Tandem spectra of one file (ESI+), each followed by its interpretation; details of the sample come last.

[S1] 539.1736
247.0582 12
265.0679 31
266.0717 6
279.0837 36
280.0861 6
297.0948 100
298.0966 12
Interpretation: Likely formula C23H32O13 ([M+Na]+, ion C23H32NaO13+). Confidence 0.77. Retention time: 4.0 min.
Peak assignments: 297.0948 C12H18NaO7+ | 279.0837 C12H16NaO6+ | 265.0679 C11H14NaO6+ | 247.0582 C11H12NaO5+

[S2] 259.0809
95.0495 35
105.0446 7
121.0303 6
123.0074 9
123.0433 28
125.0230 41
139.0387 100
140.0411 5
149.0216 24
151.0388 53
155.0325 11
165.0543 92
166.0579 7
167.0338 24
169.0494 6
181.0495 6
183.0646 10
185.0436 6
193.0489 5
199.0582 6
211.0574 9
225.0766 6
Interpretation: Likely formula C11H14O7 ([M+H]+, ion C11H15O7+). Confidence 0.78. Retention time: 3.8 min.
Peak assignments: 193.0489 C10H9O4+ (loss of CH6O3) | 185.0436 C8H9O5+ (loss of C3H6O2) | 183.0646 C9H11O4+ (loss of C2H4O3) | 181.0495 C9H9O4+ (loss of C2H6O3) | 169.0494 C8H9O4+ (loss of C3H6O3) | 167.0338 C8H7O4+ (loss of C3H8O3) | 165.0543 C9H9O3+ (loss of C2H6O4) | 151.0388 C8H7O3+ | 139.0387 C7H7O3+ | 125.0230 C6H5O3+ | 123.0433 C7H7O2+ | 95.0495 C6H7O+

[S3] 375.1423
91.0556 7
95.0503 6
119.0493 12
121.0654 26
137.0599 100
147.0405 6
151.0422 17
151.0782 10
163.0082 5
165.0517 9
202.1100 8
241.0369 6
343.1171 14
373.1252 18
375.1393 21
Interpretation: Fragments with one fitting formula: 137.0599 C8H9O2+, 121.0654 C8H9O+. Retention time: 4.5 min.

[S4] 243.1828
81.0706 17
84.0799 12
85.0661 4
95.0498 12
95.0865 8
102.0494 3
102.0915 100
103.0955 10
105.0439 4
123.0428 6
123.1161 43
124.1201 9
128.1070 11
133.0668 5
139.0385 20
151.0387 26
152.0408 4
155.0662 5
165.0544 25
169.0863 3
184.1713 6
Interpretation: Fragments with one fitting formula: 128.1070 C7H14NO+, 123.1161 C9H15+, 102.0915 C5H12NO+. Retention time: 2.9 min.

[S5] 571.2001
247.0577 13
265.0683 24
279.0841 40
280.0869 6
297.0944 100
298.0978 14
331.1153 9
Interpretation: Ion formula probably C24H36NaO14+. Confidence 0.74. Retention time: 4.0 min.
Peak assignments: 331.1153 C16H20NaO6+ | 297.0944 C12H18NaO7+ | 279.0841 C12H16NaO6+ | 265.0683 C11H14NaO6+ | 247.0577 C11H12NaO5+

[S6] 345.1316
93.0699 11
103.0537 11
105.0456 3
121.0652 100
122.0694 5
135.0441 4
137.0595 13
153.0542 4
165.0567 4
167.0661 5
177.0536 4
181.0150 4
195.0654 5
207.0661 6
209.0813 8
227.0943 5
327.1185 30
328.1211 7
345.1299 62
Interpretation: Fragments with one fitting formula: 121.0652 C8H9O+, 103.0537 C8H7+, 93.0699 C7H9+. Retention time: 4.6 min.

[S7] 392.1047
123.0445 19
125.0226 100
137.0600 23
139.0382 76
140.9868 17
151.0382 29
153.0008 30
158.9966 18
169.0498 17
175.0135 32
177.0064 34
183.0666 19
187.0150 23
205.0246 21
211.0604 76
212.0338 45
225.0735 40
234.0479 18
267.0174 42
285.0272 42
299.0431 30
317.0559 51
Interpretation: Fragments with one fitting formula: 137.0600 C8H9O2+, 123.0445 C7H7O2+. Retention time: 3.9 min.

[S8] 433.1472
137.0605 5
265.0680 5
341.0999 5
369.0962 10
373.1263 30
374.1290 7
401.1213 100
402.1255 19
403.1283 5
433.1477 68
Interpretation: [M+Na]+ of C20H26O9; best candidate, uncertain: COC(=O)C1=COC(C)C(C(O)OC)C1CC(=O)OCCc1ccc(O)c(O)c1. Confidence 0.63. Retention time: 4.4 min.
Chance of each structure for C20H26O9 [M+Na]+: COC(=O)C1=COC(C)C(C(O)OC)C1CC(=O)OCCc1ccc(O)c(O)c1: 63% | COC(=O)C1C(OC)OC(OC)C2C(C)(O)C(OC(=O)c3ccccc3)CC12O: 7% | something else: 30%
Peak assignments: 433.1477 C20H26NaO9+ precursor | 401.1213 C19H22NaO8+ (loss of CH4O) | 373.1263 C18H22NaO7+ (loss of C2H4O2) | 341.0999 C17H18NaO6+ (loss of C3H8O3) | 265.0680 C11H14NaO6+ | 137.0605 C8H9O2+

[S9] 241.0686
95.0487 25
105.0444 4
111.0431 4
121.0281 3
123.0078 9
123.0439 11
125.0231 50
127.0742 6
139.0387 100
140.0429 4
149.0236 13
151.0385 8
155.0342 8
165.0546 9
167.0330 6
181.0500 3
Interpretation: Ion formula probably C9H14NaO6+. This ion alone may not settle the call. Confidence 0.79. Retention time: 3.7 min.
Peak assignments: 167.0330 C8H7O4+ (loss of CH7NaO2) | 165.0546 C9H9O3+ (loss of H5NaO3) | 155.0342 C7H7O4+ (loss of C2H7NaO2) | 151.0385 C8H7O3+ (loss of CH7NaO3) | 149.0236 C8H5O3+ (loss of CH9NaO3) | 139.0387 C7H7O3+ | 125.0231 C6H5O3+ | 123.0439 C7H7O2+ | 95.0487 C6H7O+

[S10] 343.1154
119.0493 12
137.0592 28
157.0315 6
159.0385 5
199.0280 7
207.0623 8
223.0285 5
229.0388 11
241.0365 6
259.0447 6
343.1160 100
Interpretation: Likely formula C17H20O6 ([M+Na]+, ion C17H20NaO6+). Confidence 0.83. Retention time: 4.1 min.
Chance of each structure for C17H20O6 [M+Na]+: Oleacein, CC=C(C=O)C(CC=O)CC(=O)OCCc1ccc(O)c(O)c1: 46% | CC1OC=CC(CC(=O)OCCc2ccc(O)c(O)c2)C1C=O: 13% | CC=C1C(CC(=O)OCCc2ccc(O)c(O)c2)C=COC1O: 6% | something else: 35%
Peak assignments: 343.1160 C17H20NaO6+ precursor | 207.0623 C9H12NaO4+ | 137.0592 C8H9O2+ | 119.0493 C8H7O+

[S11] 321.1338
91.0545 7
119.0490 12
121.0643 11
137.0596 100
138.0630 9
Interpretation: Ion formula probably C17H21O6+. Confidence 0.51. Retention time: 4.2 min.
Chance of each structure for C17H20O6 [M+H]+: Oleacein, CC=C(C=O)C(CC=O)CC(=O)OCCc1ccc(O)c(O)c1: 30% | CC=C1C(CC(=O)OCCc2ccc(O)c(O)c2)C=COC1O: 5% | something else: 65%
Peak assignments: 137.0596 C8H9O2+ | 121.0643 C8H9O+ | 119.0490 C8H7O+ | 91.0545 C7H7+

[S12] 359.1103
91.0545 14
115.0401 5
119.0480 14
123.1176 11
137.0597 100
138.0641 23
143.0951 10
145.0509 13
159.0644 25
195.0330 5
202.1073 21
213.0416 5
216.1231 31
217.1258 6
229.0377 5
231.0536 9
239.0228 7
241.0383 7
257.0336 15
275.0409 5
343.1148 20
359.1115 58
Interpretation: Fragments with one fitting formula: 145.0509 C7H5N4+, 91.0545 C7H7+. Retention time: 4.2 min.

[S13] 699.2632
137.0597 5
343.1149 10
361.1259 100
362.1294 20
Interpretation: Ion formula probably C34H44NaO14+. Confidence 0.89. Retention time: 4.3 min.
Peak assignments: 361.1259 C17H22NaO7+ | 343.1149 C17H20NaO6+ | 137.0597 C8H9O2+

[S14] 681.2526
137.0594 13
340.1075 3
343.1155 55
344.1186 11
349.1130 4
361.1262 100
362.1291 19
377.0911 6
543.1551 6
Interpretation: Ion formula probably C34H42NaO13+. This ion alone may not settle the call. Confidence 0.85. Retention time: 4.3 min.
Peak assignments: 361.1262 C17H22NaO7+ | 349.1130 C14H21O10+ | 343.1155 C17H20NaO6+ | 137.0594 C8H9O2+

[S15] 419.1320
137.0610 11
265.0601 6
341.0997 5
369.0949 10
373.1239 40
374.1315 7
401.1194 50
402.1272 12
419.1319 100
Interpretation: Likely formula C19H24O9 ([M+Na]+, ion C19H24NaO9+). Confidence 0.86. Retention time: 4.0 min.
Chance of each structure for C19H24O9 [M+Na]+: CC=C(C=O)C(CC(=O)OCCc1ccc(O)c(O)c1)C(C(=O)OC)C(O)O: 45% | something else: 55%
Peak assignments: 419.1319 C19H24NaO9+ precursor | 402.1272 C19H23NaO8+• | 401.1194 C19H22NaO8+ (loss of H2O) | 373.1239 C18H22NaO7+ (loss of CH2O2) | 341.0997 C17H18NaO6+ (loss of C2H6O3)

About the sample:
Source given for the study: food metagenome
MS platform: maXis
Preparation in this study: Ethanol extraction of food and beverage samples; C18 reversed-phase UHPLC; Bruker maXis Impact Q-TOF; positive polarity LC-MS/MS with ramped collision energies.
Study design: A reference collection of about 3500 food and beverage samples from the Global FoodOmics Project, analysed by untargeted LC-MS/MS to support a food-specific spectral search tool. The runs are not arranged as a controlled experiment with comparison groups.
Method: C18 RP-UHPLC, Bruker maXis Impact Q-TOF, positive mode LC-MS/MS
Extract: ethanol
Material: food and beverage
Dataset: Global Foodomics dataset 3500
Tags: food
